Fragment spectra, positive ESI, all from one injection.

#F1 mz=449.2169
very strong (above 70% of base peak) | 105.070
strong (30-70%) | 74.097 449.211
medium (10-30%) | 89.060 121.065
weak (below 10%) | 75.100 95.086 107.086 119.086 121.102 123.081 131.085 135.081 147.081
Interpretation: Ion formula probably C24H33O8+. (p = 0.86). RT 9.2 min.
Peak formulas, by exact mass: m/z 147.081 C10H11O+; m/z 135.081 C9H11O+; m/z 131.085 C10H11+; m/z 123.081 C8H11O+; m/z 121.102 C9H13+; m/z 121.065 C8H9O+; m/z 119.086 C9H11+; m/z 107.086 C8H11+; m/z 105.070 C8H9+; m/z 95.086 C7H11+; m/z 89.060 C4H9O2+
Possible structures for C24H32O8 [M+H]+ (probability): CCOC(=O)OC1(C(=O)OCO)CCC2C3CCC4=CC(=O)C=CC4(C)C3C(O)CC21C (0.10); other (0.90)

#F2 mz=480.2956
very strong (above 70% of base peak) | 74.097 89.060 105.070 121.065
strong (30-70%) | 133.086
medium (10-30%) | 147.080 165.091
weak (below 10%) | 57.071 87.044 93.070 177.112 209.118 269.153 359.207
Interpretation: The ion is C26H42NO7+. A better scan would help confirm this. (p = 0.91). RT 9.3 min.
Peak formulas, by exact mass: m/z 359.207 C18H31O7+; m/z 209.118 C12H17O3+; m/z 165.091 C10H13O2+; m/z 147.080 C10H11O+; m/z 121.065 C8H9O+; m/z 105.070 C8H9+; m/z 93.070 C7H9+; m/z 87.044 C4H7O2+; m/z 57.071 C4H9+

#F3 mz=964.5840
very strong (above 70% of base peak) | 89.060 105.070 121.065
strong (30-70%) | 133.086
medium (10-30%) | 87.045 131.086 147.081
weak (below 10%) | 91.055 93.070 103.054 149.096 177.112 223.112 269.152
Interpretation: Ion formula probably C48H86NO18+. (p = 0.68). RT 9.2 min.
Peak formulas, by exact mass: m/z 223.112 C16H15O+; m/z 149.096 C10H13O+; m/z 147.081 C10H11O+; m/z 133.086 C6H13O3+; m/z 131.086 C10H11+; m/z 121.065 C8H9O+; m/z 105.070 C8H9+; m/z 103.054 C8H7+; m/z 93.070 C7H9+; m/z 91.055 C7H7+; m/z 89.060 C4H9O2+; m/z 87.045 C4H7O2+

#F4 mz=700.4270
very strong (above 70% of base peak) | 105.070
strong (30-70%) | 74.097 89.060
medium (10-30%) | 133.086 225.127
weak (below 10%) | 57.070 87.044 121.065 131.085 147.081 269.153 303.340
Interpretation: Ion formula probably C36H62NO12+. (p = 0.82). RT 9.2 min.
Peak formulas, by exact mass: m/z 147.081 C10H11O+; m/z 133.086 C6H13O3+; m/z 131.085 C10H11+; m/z 121.065 C8H9O+; m/z 105.070 C8H9+; m/z 89.060 C4H9O2+; m/z 87.044 C4H7O2+; m/z 57.070 C4H9+

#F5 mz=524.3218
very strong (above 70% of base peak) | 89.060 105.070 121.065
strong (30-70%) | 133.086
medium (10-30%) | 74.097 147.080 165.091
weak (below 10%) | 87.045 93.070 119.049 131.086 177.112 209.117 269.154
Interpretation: Ion formula probably C28H46NO8+. (p = 0.57). RT 9.2 min.
Peak formulas, by exact mass: m/z 269.154 C18H21O2+; m/z 209.117 C12H17O3+; m/z 165.091 C10H13O2+; m/z 147.080 C10H11O+; m/z 131.086 C10H11+; m/z 121.065 C8H9O+; m/z 119.049 C8H7O+; m/z 105.070 C8H9+; m/z 93.070 C7H9+; m/z 87.045 C4H7O2+

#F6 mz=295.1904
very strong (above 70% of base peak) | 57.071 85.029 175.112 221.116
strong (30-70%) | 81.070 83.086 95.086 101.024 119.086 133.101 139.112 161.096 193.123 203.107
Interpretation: The ion is C17H27O4+. (p = 1.00). RT 9.2 min.
Peak formulas, by exact mass: m/z 193.123 C12H17O2+; m/z 175.112 C12H15O+; m/z 161.096 C11H13O+; m/z 139.112 C9H15O+; m/z 133.101 C10H13+; m/z 119.086 C9H11+; m/z 101.024 C4H5O3+; m/z 95.086 C7H11+; m/z 85.029 C4H5O2+; m/z 83.086 C6H11+; m/z 81.070 C6H9+; m/z 57.071 C4H9+

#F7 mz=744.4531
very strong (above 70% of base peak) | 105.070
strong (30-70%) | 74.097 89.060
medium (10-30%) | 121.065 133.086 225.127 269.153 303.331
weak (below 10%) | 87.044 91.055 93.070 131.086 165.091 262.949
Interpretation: Ion formula probably C38H66NO13+. (p = 0.89). RT 9.2 min.
Peak formulas, by exact mass: m/z 165.091 C10H13O2+; m/z 133.086 C6H13O3+; m/z 131.086 C10H11+; m/z 121.065 C8H9O+; m/z 105.070 C8H9+; m/z 93.070 C7H9+; m/z 91.055 C7H7+; m/z 89.060 C4H9O2+; m/z 87.044 C4H7O2+

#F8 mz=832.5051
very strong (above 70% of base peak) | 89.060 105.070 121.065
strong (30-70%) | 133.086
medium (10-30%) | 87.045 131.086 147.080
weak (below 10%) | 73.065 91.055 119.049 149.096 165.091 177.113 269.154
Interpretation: C42H74NO15+; most likely C42H70O15 as [M+NH4]+. No structure assigned. (p = 0.82). RT 9.2 min.
Peak formulas, by exact mass: m/z 269.154 C18H21O2+; m/z 177.113 C8H17O4+; m/z 165.091 C10H13O2+; m/z 149.096 C10H13O+; m/z 147.080 C10H11O+; m/z 133.086 C6H13O3+; m/z 131.086 C10H11+; m/z 121.065 C8H9O+; m/z 119.049 C8H7O+; m/z 105.070 C8H9+; m/z 91.055 C7H7+; m/z 89.060 C4H9O2+; m/z 87.045 C4H7O2+; m/z 73.065 C4H9O+

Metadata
Source given for the study: environmental samples
MS platform: Q Exactive HF
Preparation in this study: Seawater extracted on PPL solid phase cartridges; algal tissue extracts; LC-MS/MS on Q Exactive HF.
Setting: kelp forest site 1
Water position: Mid_water
Material: seawater dissolved organic matter
Extract: PPL solid phase extraction
Study: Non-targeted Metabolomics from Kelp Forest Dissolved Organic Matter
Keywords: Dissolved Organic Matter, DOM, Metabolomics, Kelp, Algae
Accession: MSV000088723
